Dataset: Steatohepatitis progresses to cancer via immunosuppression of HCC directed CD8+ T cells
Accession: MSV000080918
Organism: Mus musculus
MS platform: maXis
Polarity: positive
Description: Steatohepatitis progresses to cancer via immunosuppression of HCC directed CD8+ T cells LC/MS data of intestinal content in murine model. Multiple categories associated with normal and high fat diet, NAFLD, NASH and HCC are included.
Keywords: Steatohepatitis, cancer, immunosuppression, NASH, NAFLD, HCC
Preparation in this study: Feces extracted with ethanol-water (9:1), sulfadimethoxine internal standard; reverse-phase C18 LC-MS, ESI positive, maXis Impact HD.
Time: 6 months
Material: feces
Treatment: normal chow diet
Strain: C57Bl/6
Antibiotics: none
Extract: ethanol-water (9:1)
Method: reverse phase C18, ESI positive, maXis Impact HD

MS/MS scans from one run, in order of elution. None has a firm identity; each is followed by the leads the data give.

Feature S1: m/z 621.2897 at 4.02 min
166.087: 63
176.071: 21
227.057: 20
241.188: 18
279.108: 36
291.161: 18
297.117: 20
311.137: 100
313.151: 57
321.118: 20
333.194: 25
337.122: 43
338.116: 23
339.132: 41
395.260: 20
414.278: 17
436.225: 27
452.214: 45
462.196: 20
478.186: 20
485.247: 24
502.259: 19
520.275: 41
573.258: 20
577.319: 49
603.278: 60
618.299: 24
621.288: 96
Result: C33H41N4O8+; most likely C33H40N4O8 as [M+H]+. No structure assigned. Likely class: Tetrapyrroles and derivatives. This scan alone may not settle the call.
Fragment ions: 166.087 C9H12NO2+; 176.071 C10H10NO2+; 241.188 C13H25N2O2+; 291.161 C18H19N4+; 297.117 C12H17N4O5+; 333.194 C22H25N2O+; 337.122 C24H17O2+; 338.116 C23H16NO2+; 452.214 C25H30N3O5+; 462.196 C26H28N3O5+; 478.186 C27H28NO7+; 502.259 C31H36NO5+; 520.275 C30H38N3O5+; 603.278 C33H39N4O7+; 621.288 C33H41N4O8+ (precursor)

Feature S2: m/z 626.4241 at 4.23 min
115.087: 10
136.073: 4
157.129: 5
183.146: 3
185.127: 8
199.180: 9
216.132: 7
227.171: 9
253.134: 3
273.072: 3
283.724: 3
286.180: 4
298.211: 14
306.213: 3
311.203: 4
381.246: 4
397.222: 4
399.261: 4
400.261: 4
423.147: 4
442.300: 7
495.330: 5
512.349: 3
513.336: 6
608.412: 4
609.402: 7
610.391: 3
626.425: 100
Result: Neutral losses: NH3 to 609.402, H2O to 608.412. Small ions: 115.087 C5H11N2O+. Candidate ion formulas, none certain: C35H56N5O5+ (score 0.34, explains 91%); C40H56N3O3+ (score 0.17, explains 87%).

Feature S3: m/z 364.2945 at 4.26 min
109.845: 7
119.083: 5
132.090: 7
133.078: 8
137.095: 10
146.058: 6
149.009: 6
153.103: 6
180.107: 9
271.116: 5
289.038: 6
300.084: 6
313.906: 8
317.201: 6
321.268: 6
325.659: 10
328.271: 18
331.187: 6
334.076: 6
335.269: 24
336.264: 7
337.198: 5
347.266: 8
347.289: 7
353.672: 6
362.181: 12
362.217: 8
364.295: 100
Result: Neutral losses: NH3 to 347.266, C2H4 to 336.264, 2 H2O to 328.271. Small ions: 153.103 C8H13N2O+.

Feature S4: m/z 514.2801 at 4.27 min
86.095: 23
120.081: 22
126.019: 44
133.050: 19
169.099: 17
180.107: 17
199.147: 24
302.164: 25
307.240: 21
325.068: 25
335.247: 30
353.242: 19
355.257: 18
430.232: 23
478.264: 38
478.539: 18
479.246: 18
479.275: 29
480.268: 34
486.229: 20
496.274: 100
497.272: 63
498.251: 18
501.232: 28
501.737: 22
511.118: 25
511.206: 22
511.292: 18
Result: C26H44NO7S+; most likely C26H43NO7S as [M+H]+. No structure assigned. Likely class: Steroids and steroid derivatives. This scan alone may not settle the call.
Ranked candidates for C26H43NO7S [M+H]+: CC(CCC(=O)NCCS(=O)(=O)O)C1CCC2C3C(=O)C(O)C4CC(O)CCC4(C)C3CCC12C (in silico): 0.10; 7-oxo-taurodeoxycholate, CC(CCC(=O)NCCS(=O)(=O)O)C1CCC2C3C(=O)CC4CC(O)CCC4(C)C3CC(O)C12C: 0.08; not listed: 0.82
Fragment ions: 86.095 C5H12N+; 120.081 C8H10N+; 126.019 C5H4NO3+; 133.050 C5H9O4+; 169.099 C13H13+; 199.147 C15H19+; 353.242 C24H33O2+; 478.264 C26H40NO5S+; 479.246 C26H39O6S+; 496.274 C26H42NO6S+; 498.251 C25H40NO7S+

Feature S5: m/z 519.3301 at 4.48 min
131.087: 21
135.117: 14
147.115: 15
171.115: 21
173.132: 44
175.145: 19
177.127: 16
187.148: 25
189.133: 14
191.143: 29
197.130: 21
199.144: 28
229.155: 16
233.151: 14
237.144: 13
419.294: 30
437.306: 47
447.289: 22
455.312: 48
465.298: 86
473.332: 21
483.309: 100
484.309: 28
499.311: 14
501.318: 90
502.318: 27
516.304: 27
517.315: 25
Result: Neutral losses: H2O to 501.318, 2 H2O to 483.309, 3 H2O to 465.298, CH2O2 + H2O to 455.312. Small ions: 135.117 C10H15+.

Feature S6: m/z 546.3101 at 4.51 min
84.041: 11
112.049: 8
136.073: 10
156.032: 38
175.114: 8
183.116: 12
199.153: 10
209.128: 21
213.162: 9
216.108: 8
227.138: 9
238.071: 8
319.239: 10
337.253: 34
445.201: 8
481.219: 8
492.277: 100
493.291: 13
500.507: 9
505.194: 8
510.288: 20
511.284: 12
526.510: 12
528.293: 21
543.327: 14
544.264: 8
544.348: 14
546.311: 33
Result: Tentative composition C27H48NO8S+.
Ranked candidates for C27H47NO8S [M+H]+: CC(CCC(=O)NC(CO)CS(=O)(=O)O)C1CCC2C3C(O)CC4CC(O)CCC4(C)C3CC(O)C12C: 0.43; not listed: 0.57
Fragment ions: 156.032 C3H10NO4S+; 175.114 C9H19OS+; 183.116 C14H15+; 213.162 C16H21+; 319.239 C24H31+; 492.277 C27H42NO5S+; 510.288 C27H44NO6S+; 528.293 C27H46NO7S+; 546.311 C27H48NO8S+ (precursor)

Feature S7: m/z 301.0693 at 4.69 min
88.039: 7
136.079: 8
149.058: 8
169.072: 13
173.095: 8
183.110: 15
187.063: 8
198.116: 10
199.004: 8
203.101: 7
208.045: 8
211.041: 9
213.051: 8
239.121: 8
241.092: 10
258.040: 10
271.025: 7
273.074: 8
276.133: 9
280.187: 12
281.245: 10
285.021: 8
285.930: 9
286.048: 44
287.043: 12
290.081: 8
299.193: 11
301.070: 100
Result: Tentative composition C16H13O6+.

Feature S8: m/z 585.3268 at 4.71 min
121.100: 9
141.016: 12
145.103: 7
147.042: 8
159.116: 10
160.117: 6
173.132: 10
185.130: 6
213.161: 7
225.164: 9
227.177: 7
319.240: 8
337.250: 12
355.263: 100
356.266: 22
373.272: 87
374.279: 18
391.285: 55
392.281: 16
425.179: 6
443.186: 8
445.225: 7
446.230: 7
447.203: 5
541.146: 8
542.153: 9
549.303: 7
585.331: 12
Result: C30H49O11+; most likely C30H48O11 as [M+H]+. No structure assigned.
Fragment ions: 121.100 C9H13+; 141.016 C6H5O4+; 147.042 C9H7O2+; 159.116 C12H15+; 173.132 C13H17+; 185.130 C14H17+; 213.161 C16H21+; 225.164 C17H21+; 227.177 C17H23+; 319.240 C24H31+; 355.263 C24H35O2+; 373.272 C24H37O3+; 391.285 C24H39O4+; 425.179 C21H29O9+; 443.186 C21H31O10+; 549.303 C30H45O9+

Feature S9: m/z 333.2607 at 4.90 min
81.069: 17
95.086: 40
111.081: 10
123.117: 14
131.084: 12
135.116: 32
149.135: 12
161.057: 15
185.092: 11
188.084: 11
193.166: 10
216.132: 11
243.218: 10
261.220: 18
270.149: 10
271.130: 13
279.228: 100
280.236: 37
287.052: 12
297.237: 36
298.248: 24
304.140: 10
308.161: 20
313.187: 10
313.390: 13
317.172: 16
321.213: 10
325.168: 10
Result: Tentative composition C18H37O5+.
Fragment ions: 81.069 C6H9+; 95.086 C7H11+; 111.081 C7H11O+; 123.117 C9H15+; 131.084 C10H11+; 135.116 C10H15+; 261.220 C18H29O+; 279.228 C18H31O2+

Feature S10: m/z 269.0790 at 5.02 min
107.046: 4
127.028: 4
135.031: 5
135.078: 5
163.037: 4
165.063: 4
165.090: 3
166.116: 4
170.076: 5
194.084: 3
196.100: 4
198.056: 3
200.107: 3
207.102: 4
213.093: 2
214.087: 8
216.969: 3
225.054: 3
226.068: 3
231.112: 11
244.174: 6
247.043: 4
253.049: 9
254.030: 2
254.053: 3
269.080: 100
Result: Composition C16H13O4+; not identified further. This scan alone may not settle the call.

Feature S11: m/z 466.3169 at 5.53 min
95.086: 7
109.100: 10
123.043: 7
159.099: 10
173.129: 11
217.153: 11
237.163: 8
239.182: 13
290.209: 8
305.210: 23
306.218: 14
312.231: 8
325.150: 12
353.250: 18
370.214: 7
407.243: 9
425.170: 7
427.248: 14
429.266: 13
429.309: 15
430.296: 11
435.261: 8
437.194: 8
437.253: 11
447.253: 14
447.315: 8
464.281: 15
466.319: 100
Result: Tentative composition C26H44NO6+. This scan alone may not settle the call.
Fragment ions: 95.086 C7H11+; 109.100 C8H13+; 123.043 C7H7O2+; 159.099 C8H15O3+; 237.163 C18H21+; 290.209 C18H28NO2+; 305.210 C19H29O3+; 407.243 C23H35O6+; 430.296 C26H40NO4+; 466.319 C26H44NO6+ (precursor)

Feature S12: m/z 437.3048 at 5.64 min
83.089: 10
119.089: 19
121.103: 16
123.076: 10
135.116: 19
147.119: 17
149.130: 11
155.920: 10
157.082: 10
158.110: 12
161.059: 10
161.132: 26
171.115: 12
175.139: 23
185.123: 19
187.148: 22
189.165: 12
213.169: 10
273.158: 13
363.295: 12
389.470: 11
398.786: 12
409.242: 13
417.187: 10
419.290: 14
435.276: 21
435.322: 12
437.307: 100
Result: Tentative composition C29H41O3+. This scan alone may not settle the call. Much of the strong signal is not assigned to this ion.

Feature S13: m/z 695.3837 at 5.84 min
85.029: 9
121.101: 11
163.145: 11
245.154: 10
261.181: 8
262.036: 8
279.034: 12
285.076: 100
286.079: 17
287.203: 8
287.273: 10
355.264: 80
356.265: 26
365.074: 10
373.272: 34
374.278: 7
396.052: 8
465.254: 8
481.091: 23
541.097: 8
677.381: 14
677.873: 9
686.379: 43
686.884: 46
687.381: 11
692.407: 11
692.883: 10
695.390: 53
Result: Small ions: 121.101 C9H13+, 85.029 C4H5O2+.

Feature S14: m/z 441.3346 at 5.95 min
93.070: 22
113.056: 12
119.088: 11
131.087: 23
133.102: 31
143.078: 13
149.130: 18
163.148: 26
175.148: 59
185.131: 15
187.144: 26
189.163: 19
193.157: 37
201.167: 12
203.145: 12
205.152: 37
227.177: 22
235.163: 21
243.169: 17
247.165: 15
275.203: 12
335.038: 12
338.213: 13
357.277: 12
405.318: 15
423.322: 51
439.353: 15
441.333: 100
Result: Composition C29H45O3+; not identified further.

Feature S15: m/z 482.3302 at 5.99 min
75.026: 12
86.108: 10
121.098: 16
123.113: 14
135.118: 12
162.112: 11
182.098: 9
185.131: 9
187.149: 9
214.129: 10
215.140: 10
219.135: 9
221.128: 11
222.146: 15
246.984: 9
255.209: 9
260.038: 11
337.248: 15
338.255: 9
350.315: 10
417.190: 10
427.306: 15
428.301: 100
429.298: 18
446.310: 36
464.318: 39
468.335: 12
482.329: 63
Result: Composition C27H48NO4S+; not identified further. Likely class: Steroids and steroid derivatives. This scan alone may not settle the call.
Fragment ions: 75.026 C3H7S+; 135.118 C10H15+; 162.112 C7H16NO3+; 182.098 C10H16NS+; 185.131 C14H17+; 215.140 C15H19O+; 219.135 C14H19O2+; 222.146 C13H20NO2+; 255.209 C19H27+; 337.248 C24H33O+; 429.298 C24H45O4S+; 446.310 C27H44NO2S+; 464.318 C27H46NO3S+; 482.329 C27H48NO4S+ (precursor)

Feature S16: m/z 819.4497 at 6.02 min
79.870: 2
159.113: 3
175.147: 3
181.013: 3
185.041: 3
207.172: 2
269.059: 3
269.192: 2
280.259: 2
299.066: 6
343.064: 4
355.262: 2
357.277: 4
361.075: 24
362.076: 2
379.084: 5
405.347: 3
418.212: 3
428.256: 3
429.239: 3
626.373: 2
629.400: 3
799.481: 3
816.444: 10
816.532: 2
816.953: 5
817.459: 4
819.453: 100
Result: Tentative composition C42H68NaO14+.
Ranked candidates for C42H68O14 [M+Na]+: Soyasaponin III, CC1(C)CC(O)C2(C)CCC3(C)C(=CCC4C5(C)CCC(OC6OC(C(=O)O)C(O)C(O)C6OC6OC(CO)C(O)C(O)C6O)C(C)(CO)C5CCC43C)C2C1: 0.33; CC1(C)CCC2(CO)C(O)CC3(C)C(=CCC4C5(C)CCC(OC6OC(C(=O)O)C(O)C(OC7OC(CO)C(O)C(O)C7O)C6O)C(C)(C)C5CCC43C)C2C1: 0.05; not listed: 0.62
Fragment ions: 175.147 C13H19+; 181.013 C8H5O5+; 185.041 C6H10NaO5+; 819.453 C42H68NaO14+ (precursor)

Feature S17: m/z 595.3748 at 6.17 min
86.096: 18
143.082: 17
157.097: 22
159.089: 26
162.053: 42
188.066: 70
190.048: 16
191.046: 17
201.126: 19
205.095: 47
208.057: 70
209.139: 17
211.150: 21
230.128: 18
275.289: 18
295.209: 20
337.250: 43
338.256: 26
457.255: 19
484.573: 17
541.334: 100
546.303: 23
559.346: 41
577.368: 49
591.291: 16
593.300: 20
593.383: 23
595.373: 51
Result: [M+H]+ of C35H50N2O6; a weak lead is Trp-CA, CC(CCC(=O)NC(Cc1c[nH]c2ccccc12)C(=O)O)C1CCC2C3C(O)CC4CC(O)CCC4(C)C3CC(O)C12C or something close to it.
Fragment ions: 86.096 C5H12N+; 143.082 C6H11N2O2+; 157.097 C7H13N2O2+; 159.089 C10H11N2+; 162.053 C9H8NO2+; 190.048 C10H8NO3+; 201.126 C14H17O+; 205.095 C11H13N2O2+; 208.057 C10H10NO4+; 209.139 C9H21O5+; 295.209 C14H31O6+; 457.255 C27H37O6+; 541.334 C35H45N2O3+; 559.346 C35H47N2O4+; 595.373 C35H51N2O6+ (precursor)

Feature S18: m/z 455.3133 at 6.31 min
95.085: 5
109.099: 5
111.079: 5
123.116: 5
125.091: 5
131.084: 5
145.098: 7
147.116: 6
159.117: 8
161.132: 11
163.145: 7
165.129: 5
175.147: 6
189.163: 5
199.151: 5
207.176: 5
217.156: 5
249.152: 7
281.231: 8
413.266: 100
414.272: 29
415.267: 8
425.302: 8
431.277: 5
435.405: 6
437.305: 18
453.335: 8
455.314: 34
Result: Tentative composition C29H43O4+. This scan alone may not settle the call.
Fragment ions: 95.085 C7H11+; 109.099 C8H13+; 111.079 C7H11O+; 123.116 C9H15+; 131.084 C10H11+; 147.116 C11H15+; 159.117 C12H15+; 161.132 C12H17+; 175.147 C13H19+; 189.163 C14H21+; 217.156 C15H21O+; 413.266 C26H37O4+; 425.302 C28H41O3+; 437.305 C29H41O3+; 455.314 C29H43O4+ (precursor)

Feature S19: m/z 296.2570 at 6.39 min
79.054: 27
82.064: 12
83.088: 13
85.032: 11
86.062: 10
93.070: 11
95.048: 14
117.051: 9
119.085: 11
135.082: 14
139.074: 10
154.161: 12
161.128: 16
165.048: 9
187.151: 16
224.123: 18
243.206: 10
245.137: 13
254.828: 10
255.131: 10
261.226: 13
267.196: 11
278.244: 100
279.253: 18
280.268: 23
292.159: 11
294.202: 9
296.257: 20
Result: Tentative composition C18H34NO2+.
Fragment ions: 79.054 C6H7+; 82.064 C5H8N+; 93.070 C7H9+; 95.048 C6H7O+; 119.085 C9H11+; 139.074 C8H11O2+; 278.244 C18H32NO+; 296.257 C18H34NO2+ (precursor)
